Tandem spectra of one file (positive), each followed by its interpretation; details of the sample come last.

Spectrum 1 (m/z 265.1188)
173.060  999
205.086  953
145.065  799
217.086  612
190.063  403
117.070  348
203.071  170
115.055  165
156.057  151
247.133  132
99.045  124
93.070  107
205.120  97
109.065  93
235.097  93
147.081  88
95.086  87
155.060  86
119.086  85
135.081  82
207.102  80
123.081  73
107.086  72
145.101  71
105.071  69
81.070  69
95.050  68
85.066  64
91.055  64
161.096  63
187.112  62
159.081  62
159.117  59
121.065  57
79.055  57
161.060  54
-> Likely formula C13H16N2O4 ([M+H]+, ion C13H17N2O4+). Observed at 3.4 min.
Fragment ions: 207.102 C12H15O3+ | 205.086 C12H13O3+ | 203.071 C12H11O3+ | 190.063 C11H10O3+• | 173.060 C11H9O2+ | 161.096 C11H13O+ | 161.060 C10H9O2+ | 159.117 C12H15+ | 159.081 C11H11O+ | 156.057 C11H8O+• | 155.060 C10H7N2+ | 147.081 C10H11O+ | 145.101 C11H13+ | 145.065 C10H9O+ | 135.081 C9H11O+ | 123.081 C8H11O+ | 121.065 C8H9O+ | 119.086 C9H11+ | 117.070 C9H9+ | 115.055 C9H7+ | 109.065 C7H9O+ | 107.086 C8H11+ | 105.071 C8H9+ | 99.045 C5H7O2+ | 95.086 C7H11+ | 95.050 C6H7O+ | 93.070 C7H9+ | 91.055 C7H7+ | 85.066 C5H9O+ | 81.070 C6H9+ | 79.055 C6H7+

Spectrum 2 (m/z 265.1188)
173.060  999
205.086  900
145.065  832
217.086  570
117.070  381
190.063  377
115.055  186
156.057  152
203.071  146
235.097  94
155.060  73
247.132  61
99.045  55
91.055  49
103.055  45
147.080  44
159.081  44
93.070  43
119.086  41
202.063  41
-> Likely formula C13H16N2O4 ([M+H]+, ion C13H17N2O4+). Observed at 3.4 min.
Fragment ions: 205.086 C12H13O3+ | 203.071 C12H11O3+ | 190.063 C11H10O3+• | 173.060 C11H9O2+ | 159.081 C11H11O+ | 156.057 C11H8O+• | 155.060 C10H7N2+ | 147.080 C10H11O+ | 145.065 C10H9O+ | 119.086 C9H11+ | 117.070 C9H9+ | 115.055 C9H7+ | 103.055 C8H7+ | 99.045 C5H7O2+ | 93.070 C7H9+ | 91.055 C7H7+

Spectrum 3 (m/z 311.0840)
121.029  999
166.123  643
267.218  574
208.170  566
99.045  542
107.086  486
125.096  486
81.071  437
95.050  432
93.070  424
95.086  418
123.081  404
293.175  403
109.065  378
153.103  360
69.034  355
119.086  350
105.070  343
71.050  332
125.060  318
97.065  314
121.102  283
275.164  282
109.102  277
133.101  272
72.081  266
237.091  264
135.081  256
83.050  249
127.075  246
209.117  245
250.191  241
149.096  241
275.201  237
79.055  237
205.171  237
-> By mass alone: 119.086 C9H11+, 109.102 C8H13+, 107.086 C8H11+, 105.070 C8H9+, 99.045 C5H7O2+, 97.065 C6H9O+, 95.086 C7H11+, 95.050 C6H7O+, 93.070 C7H9+, 83.050 C5H7O+, 81.071 C6H9+, 79.055 C6H7+, 72.081 C4H10N+, 71.050 C4H7O+, 69.034 C4H5O+. Observed at 3.4 min.

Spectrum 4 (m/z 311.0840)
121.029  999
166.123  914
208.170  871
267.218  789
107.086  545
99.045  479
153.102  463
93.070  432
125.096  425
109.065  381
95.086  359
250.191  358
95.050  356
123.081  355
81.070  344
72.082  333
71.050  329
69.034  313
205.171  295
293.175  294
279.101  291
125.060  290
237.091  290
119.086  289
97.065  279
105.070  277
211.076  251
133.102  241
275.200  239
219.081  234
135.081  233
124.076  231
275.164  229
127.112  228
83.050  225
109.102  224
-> By mass alone: 119.086 C9H11+, 109.102 C8H13+, 107.086 C8H11+, 105.070 C8H9+, 99.045 C5H7O2+, 97.065 C6H9O+, 95.086 C7H11+, 95.050 C6H7O+, 93.070 C7H9+, 83.050 C5H7O+, 81.070 C6H9+, 72.082 C4H10N+, 71.050 C4H7O+, 69.034 C4H5O+. Observed at 3.4 min.

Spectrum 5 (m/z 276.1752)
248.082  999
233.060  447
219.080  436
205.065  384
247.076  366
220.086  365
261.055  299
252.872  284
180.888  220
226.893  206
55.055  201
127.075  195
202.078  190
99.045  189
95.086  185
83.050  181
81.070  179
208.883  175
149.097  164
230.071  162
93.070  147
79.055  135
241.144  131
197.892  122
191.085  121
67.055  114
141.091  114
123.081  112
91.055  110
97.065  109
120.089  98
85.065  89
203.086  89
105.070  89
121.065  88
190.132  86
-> By mass alone: 105.070 C8H9+, 95.086 C7H11+, 93.070 C7H9+, 91.055 C7H7+, 83.050 C5H7O+, 81.070 C6H9+, 79.055 C6H7+, 67.055 C5H7+, 55.055 C4H7+. Observed at 3.4 min.

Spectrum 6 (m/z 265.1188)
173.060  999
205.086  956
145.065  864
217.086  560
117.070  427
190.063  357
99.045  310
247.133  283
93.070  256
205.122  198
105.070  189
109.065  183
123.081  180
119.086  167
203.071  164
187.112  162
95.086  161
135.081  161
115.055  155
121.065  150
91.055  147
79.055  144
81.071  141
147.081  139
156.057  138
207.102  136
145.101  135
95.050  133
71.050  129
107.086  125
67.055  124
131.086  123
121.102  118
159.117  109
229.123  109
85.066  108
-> Tentative composition C13H17N2O4+. Observed at 3.5 min.
Fragment ions: 207.102 C12H15O3+ | 205.086 C12H13O3+ | 203.071 C12H11O3+ | 190.063 C11H10O3+• | 173.060 C11H9O2+ | 159.117 C12H15+ | 156.057 C11H8O+• | 147.081 C10H11O+ | 145.101 C11H13+ | 145.065 C10H9O+ | 135.081 C9H11O+ | 131.086 C10H11+ | 123.081 C8H11O+ | 121.102 C9H13+ | 121.065 C8H9O+ | 119.086 C9H11+ | 117.070 C9H9+ | 115.055 C9H7+ | 109.065 C7H9O+ | 107.086 C8H11+ | 105.070 C8H9+ | 99.045 C5H7O2+ | 95.086 C7H11+ | 95.050 C6H7O+ | 93.070 C7H9+ | 91.055 C7H7+ | 85.066 C5H9O+ | 81.071 C6H9+ | 79.055 C6H7+ | 71.050 C4H7O+ | 67.055 C5H7+

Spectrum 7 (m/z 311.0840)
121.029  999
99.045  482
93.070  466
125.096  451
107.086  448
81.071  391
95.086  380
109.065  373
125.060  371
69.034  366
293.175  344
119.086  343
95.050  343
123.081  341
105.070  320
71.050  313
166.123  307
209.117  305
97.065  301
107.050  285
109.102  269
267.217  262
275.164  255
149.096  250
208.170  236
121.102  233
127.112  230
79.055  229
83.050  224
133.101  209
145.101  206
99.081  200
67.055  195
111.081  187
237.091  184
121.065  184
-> Formula candidates: C18H16O3P+ 0.59; C19H16ClO2+ 0.19. Top candidate: [M+H]+ of C18H15O3P. If C18H16O3P+: fragment formulas: 119.086 C9H11+, 107.086 C8H11+, 105.070 C8H9+, 93.070 C7H9+, 81.071 C6H9+, 79.055 C6H7+, 67.055 C5H7+. Observed at 3.5 min.

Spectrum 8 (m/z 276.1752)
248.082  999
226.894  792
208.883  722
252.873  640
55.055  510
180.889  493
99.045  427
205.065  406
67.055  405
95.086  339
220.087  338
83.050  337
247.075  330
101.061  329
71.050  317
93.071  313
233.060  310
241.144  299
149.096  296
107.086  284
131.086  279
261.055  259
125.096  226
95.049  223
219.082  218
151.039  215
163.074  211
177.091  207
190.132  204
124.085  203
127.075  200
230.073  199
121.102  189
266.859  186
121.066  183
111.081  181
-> By mass alone: 131.086 C10H11+, 101.061 C5H9O2+, 99.045 C5H7O2+, 95.086 C7H11+, 93.071 C7H9+, 83.050 C5H7O+, 71.050 C4H7O+, 67.055 C5H7+, 55.055 C4H7+. Observed at 3.4 min.

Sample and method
Source given for the study: chemicals
MS platform: Q Exactive Plus
Dose: 1 uM
Setting: Glass surface
Material: phenylacetyl L-glutamine
Time: 45 min
Title: Swabbing Project Massive Documents data
Repository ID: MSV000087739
